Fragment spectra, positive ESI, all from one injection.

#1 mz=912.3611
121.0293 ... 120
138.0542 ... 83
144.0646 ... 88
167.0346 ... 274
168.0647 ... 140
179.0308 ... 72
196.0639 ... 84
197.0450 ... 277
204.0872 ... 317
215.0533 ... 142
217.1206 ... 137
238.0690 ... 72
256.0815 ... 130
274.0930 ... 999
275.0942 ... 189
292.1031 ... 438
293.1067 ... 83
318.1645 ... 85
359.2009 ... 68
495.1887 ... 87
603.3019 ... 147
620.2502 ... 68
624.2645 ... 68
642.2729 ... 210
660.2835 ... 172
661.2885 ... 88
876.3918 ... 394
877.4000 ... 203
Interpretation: Fragments with one fitting formula: 144.0646 C6H10NO3+. Retention time: 0.9 min.

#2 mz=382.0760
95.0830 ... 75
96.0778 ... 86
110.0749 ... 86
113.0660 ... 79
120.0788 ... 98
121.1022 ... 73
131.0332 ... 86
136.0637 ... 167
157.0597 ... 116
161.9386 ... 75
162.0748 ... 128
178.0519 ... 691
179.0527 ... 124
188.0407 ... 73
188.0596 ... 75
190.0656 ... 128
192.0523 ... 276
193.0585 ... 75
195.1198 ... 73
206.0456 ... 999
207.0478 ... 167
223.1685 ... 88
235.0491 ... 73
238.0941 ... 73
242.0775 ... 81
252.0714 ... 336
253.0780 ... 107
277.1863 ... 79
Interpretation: Tentative composition C16H16NO10+. This scan alone may not settle the call. Some main peaks are unassigned, so the spectrum may be mixed. Retention time: 1.0 min.

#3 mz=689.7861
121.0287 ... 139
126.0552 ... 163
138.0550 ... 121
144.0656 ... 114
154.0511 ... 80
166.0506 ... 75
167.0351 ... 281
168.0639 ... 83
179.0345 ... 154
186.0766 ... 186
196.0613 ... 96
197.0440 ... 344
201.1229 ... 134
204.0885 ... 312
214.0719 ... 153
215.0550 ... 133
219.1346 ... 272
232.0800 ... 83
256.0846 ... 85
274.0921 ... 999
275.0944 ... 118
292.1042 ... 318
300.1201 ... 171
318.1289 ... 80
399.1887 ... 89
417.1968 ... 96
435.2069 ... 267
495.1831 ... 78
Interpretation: Fragments with one fitting formula: 144.0656 C6H10NO3+, 138.0550 C7H8NO2+, 126.0552 C6H8NO2+. Retention time: 1.0 min.

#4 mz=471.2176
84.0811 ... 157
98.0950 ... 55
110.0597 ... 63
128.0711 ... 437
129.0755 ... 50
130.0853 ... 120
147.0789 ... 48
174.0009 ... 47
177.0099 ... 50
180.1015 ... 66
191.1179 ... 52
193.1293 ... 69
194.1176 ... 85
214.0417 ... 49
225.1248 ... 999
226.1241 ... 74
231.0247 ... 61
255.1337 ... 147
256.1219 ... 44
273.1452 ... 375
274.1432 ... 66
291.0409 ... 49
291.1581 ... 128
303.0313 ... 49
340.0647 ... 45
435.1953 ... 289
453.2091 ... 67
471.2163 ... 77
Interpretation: Composition C18H35N2O12+; not identified further. Retention time: 0.3 min.
Peak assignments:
- 471.2163 C18H35N2O12+ precursor
- 453.2091 C18H33N2O11+ (H2O lost)
- 435.1953 C18H31N2O10+ (2 H2O lost)
- 303.0313 C6H11N2O12+ (C12H24 lost)
- 291.1581 C17H23O4+ (CH12N2O8 lost)
- 274.1432 C16H20NO3+ (C2H15NO9 lost)
- 273.1452 C12H21N2O5+ (C6H14O7 lost)
- 255.1337 C12H19N2O4+
- 231.0247 C7H7N2O7+
- 194.1176 C11H16NO2+
- 191.1179 C11H15N2O+
- 180.1015 C10H14NO2+
- 130.0853 C6H12NO2+
- 128.0711 C6H10NO2+
- 110.0597 C6H8NO+
- 84.0811 C5H10N+

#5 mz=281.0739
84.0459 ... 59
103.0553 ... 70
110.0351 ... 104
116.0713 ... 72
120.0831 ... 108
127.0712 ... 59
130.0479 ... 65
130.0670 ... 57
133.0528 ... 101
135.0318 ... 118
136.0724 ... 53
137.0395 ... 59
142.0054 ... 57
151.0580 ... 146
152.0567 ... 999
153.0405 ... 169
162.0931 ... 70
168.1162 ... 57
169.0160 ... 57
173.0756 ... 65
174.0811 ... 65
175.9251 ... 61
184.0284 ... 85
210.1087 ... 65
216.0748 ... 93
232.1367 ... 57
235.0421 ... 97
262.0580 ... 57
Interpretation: Tentative composition C10H14N2NaO6+. Another ion of the same compound would help confirm this. Retention time: 0.5 min.

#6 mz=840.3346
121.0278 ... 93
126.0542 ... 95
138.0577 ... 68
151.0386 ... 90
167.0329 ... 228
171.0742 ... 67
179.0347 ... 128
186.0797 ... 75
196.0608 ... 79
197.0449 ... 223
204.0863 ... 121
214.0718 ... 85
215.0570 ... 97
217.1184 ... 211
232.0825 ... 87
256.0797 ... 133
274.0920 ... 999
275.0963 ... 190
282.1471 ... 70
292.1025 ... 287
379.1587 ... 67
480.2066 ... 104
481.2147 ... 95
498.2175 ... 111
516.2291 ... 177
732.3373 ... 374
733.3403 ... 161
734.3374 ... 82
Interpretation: Neutral losses: C12H20O10 to 516.2291. Retention time: 0.9 min.

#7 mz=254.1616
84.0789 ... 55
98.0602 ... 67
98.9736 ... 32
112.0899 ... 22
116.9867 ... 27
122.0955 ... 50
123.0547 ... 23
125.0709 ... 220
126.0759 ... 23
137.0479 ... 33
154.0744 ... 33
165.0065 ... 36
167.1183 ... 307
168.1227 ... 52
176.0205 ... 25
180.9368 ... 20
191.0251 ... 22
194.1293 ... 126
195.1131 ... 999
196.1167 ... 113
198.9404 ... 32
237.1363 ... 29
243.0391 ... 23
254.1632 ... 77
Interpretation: Tentatively Verpacamide A, NC(N)=NCCCC1NC(=O)C2CCCN2C1=O or a related isomer (C11H19N5O2, [M+H]+). Likely class: Carboxylic acids and derivatives. Retention time: 0.3 min.
Peak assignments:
- 254.1632 C11H20N5O2+ precursor
- 195.1131 C10H15N2O2+ (CH5N3 lost)
- 194.1293 C10H16N3O+ (CH4N2O lost)
- 167.1183 C9H15N2O+ (C2H5N3O lost)
- 125.0709 C6H9N2O+ (C5H11N3O lost)
- 122.0955 C8H12N+ (C3H8N4O2 lost)
- 98.0602 C5H8NO+ (C6H12N4O lost)
Structure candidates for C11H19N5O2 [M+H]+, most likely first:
- Verpacamide A, NC(N)=NCCCC1NC(=O)C2CCCN2C1=O, p=0.65
- something else, p=0.35

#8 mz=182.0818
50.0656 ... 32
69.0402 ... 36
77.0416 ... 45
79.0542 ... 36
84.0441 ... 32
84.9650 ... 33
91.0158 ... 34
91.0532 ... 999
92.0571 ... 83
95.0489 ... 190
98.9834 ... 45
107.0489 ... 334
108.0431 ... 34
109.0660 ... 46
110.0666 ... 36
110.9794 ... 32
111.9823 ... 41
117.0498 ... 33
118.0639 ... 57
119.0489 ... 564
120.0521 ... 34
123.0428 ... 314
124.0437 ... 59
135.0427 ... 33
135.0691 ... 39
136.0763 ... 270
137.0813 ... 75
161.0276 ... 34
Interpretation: [M+H]+ of C9H11NO3, probably Tyrosine, NC(Cc1ccc(O)cc1)C(=O)O. Likely class: Carboxylic acids and derivatives. This scan alone may not settle the call. Retention time: 0.4 min.
Peak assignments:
- 136.0763 C8H10NO+ tyrosine immonium
- 119.0489 C8H7O+ (CH5NO2 lost)
- 107.0489 C7H7O+ hydroxybenzyl
- 95.0489 C6H7O+ (C3H5NO2 lost)
- 91.0532 C7H7+ benzyl/tropylium
Structure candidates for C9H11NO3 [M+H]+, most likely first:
- Tyrosine, NC(Cc1ccc(O)cc1)C(=O)O, p=0.82
- something else, p=0.18

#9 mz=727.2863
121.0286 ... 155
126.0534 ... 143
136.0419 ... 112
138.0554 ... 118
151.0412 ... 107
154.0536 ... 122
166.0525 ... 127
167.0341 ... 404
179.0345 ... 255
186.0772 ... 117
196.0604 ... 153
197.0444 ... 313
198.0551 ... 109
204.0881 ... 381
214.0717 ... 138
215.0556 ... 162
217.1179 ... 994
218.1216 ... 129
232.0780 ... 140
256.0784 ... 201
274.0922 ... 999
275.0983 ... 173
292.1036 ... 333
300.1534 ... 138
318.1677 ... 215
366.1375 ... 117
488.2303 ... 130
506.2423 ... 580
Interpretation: Formula candidates: C28H47N4O18+ (97% of fragment height). Fragments with one fitting formula: 138.0554 C7H8NO2+. Retention time: 0.6 min.

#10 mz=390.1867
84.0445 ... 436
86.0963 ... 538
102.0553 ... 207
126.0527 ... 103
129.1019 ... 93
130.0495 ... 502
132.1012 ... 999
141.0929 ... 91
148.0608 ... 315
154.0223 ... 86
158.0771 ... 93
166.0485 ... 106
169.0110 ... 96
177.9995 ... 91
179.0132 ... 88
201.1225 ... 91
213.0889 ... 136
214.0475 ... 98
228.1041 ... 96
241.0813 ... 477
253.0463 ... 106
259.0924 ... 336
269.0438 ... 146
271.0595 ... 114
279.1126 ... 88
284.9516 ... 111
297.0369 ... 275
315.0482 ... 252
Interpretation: Tentative composition C16H28N3O8+. Retention time: 0.4 min.
Peak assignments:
- 259.0924 C10H15N2O6+ (C6H13NO2 lost)
- 241.0813 C10H13N2O5+ (C6H15NO3 lost)
- 213.0889 C12H11N3O+•
- 201.1225 C9H17N2O3+ (C7H11NO5 lost)
- 148.0608 C5H10NO4+
- 132.1012 C6H14NO2+
- 130.0495 C5H8NO3+
- 129.1019 C6H13N2O+
- 102.0553 C4H8NO2+
- 86.0963 C5H12N+
- 84.0445 C4H6NO+
Structure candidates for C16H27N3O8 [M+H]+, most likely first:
- Glu-Glu-Ile, CCC(C)C(NC(=O)C(CCC(=O)O)NC(=O)C(N)CCC(=O)O)C(=O)O, p=0.20
- Glu-Glu-Leu, CC(C)CC(NC(=O)C(CCC(=O)O)NC(=O)C(N)CCC(=O)O)C(=O)O, p=0.11
- Ile-Glu-Glu, CCC(C)C(N)C(=O)NC(CCC(=O)O)C(=O)NC(CCC(=O)O)C(=O)O, p=0.04
- something else, p=0.65

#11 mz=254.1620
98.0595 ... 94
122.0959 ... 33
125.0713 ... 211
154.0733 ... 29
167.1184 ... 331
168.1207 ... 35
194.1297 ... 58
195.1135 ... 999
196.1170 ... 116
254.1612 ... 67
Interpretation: Tentative composition C11H20N5O2+. This scan alone may not settle the call. Retention time: 0.6 min.

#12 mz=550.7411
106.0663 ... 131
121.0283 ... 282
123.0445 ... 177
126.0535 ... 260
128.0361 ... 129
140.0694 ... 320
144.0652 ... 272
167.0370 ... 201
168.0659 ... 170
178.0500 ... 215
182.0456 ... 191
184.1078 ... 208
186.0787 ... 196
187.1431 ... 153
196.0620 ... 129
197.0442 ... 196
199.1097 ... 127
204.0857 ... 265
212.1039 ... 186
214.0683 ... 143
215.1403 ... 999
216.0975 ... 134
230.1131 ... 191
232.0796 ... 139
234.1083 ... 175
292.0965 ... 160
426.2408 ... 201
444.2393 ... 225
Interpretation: Fragments with one fitting formula: 168.0659 C8H10NO3+, 144.0652 C6H10NO3+, 123.0445 C7H7O2+. Retention time: 1.0 min.

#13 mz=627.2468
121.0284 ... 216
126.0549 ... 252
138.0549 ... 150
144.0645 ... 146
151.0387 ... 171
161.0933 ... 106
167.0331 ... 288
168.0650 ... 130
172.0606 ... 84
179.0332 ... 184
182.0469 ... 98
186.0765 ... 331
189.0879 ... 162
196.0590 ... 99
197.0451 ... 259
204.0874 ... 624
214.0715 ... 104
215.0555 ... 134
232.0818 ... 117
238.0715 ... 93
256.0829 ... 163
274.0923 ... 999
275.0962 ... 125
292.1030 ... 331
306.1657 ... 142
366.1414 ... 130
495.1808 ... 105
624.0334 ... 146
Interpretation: Fragments with one fitting formula: 138.0549 C7H8NO2+, 126.0549 C6H8NO2+. Retention time: 0.7 min.

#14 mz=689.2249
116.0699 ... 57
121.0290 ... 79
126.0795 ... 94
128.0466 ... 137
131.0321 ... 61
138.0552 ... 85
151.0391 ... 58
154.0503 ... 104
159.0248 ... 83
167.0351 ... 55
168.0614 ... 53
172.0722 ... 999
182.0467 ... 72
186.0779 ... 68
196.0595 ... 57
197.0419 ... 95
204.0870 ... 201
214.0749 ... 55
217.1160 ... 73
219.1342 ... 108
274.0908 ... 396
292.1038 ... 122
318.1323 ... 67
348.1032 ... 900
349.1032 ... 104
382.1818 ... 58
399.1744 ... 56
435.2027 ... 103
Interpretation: Likely formula C25H40N2O20 ([M+H]+, ion C25H41N2O20+). Likely class: Organooxygen compounds. This scan alone may not settle the call. Retention time: 0.8 min.
Peak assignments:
- 435.2027 C23H31O8+
- 399.1744 C18H27N2O8+
- 349.1032 C16H17N2O7+
- 348.1032 C14H20O10+•
- 318.1323 C17H20NO5+
- 292.1038 C14H16N2O5+•
- 274.0908 C11H16NO7+
- 219.1342 C9H19N2O4+
- 204.0870 C8H14NO5+
- 196.0595 C9H10NO4+
- 154.0503 C7H8NO3+
- 151.0391 C8H7O3+
- 138.0552 C7H8NO2+
- 121.0290 C7H5O2+
- 116.0699 C5H10NO2+

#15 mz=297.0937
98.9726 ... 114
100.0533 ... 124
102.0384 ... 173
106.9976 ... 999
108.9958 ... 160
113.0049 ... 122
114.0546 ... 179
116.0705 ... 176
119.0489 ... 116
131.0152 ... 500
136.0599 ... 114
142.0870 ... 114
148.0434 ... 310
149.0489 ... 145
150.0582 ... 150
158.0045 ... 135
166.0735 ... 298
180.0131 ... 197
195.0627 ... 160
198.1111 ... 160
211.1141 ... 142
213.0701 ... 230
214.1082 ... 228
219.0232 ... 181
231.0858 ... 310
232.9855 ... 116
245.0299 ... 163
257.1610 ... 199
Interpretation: Tentative composition C10H21N2O4S2+. This scan alone may not settle the call. Retention time: 0.4 min.

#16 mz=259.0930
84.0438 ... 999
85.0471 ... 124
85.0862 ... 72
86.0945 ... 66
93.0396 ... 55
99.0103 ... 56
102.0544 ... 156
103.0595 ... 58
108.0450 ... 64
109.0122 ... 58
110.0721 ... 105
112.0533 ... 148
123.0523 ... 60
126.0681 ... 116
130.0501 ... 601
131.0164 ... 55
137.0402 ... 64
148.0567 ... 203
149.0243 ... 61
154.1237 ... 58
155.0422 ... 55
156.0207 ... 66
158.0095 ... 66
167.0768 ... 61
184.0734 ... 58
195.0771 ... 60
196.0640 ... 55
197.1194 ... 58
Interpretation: Composition C10H15N2O6+; not identified further. Likely class: Carboxylic acids and derivatives. This scan alone may not settle the call. Retention time: 0.4 min.
Peak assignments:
- 195.0771 C9H11N2O3+ (CH2O2 + H2O lost)
- 130.0501 C5H8NO3+ (C5H7NO3 lost)
- 109.0122 C2H5O5+ (C8H10N2O lost)
- 108.0450 C6H6NO+ (C4H9NO5 lost)
- 102.0544 C4H8NO2+ (C6H7NO4 lost)
- 84.0438 C4H6NO+ (C6H9NO5 lost)

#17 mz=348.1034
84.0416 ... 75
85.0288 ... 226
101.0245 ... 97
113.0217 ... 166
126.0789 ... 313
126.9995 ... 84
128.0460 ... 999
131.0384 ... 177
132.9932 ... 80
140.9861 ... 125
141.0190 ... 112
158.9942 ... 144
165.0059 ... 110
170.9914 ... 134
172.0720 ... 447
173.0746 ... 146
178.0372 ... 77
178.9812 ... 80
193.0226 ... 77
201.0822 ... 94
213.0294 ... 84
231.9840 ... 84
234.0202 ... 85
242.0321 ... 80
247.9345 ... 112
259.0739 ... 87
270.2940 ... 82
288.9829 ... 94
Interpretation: Likely formula C12H17N3O9 ([M+H]+, ion C12H18N3O9+). Retention time: 0.3 min.
Peak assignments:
- 178.9812 C4H3O8+ (C8H15N3O lost)
- 172.0720 C6H10N3O3+ (C6H8O6 lost)
- 141.0190 C6H5O4+
- 128.0460 C4H6N3O2+
- 113.0217 C3H3N3O2+•
- 85.0288 C4H5O2+
Structure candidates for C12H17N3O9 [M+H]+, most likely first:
- Cc1ncc([N+](=O)[O-])n1CCOC1OC(C(=O)O)C(O)C(O)C1O, p=0.40
- Cc1nc([N+](=O)[O-])cn1CCOC1OC(C(=O)O)C(O)C(O)C1O (in silico), p=0.05
- something else, p=0.55

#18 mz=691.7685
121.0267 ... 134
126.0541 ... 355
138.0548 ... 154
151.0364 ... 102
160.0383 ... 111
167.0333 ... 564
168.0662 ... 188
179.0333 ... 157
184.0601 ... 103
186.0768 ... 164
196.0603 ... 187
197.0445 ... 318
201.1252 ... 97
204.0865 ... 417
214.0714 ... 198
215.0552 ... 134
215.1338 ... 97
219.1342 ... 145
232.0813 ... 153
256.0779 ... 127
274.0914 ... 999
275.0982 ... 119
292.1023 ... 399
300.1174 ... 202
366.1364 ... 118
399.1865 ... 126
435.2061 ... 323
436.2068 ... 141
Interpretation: Fragments with one fitting formula: 138.0548 C7H8NO2+. Retention time: 0.9 min.

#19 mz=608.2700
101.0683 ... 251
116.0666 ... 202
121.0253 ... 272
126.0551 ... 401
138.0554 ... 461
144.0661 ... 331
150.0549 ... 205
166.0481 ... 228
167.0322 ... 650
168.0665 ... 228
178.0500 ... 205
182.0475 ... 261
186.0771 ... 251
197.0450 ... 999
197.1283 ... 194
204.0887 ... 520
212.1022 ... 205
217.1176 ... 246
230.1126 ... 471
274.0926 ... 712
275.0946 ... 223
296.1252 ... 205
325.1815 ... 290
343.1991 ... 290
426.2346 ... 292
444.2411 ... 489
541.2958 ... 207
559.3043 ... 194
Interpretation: Fragments with one fitting formula: 138.0554 C7H8NO2+, 126.0551 C6H8NO2+. Retention time: 0.9 min.

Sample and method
Organism: Mus musculus
MS platform: impact
This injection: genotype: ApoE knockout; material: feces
Title: ApoE-Knockout Mice Hypoxia Antibiotics
Keywords: Fecal, Mouse, Hypoxia
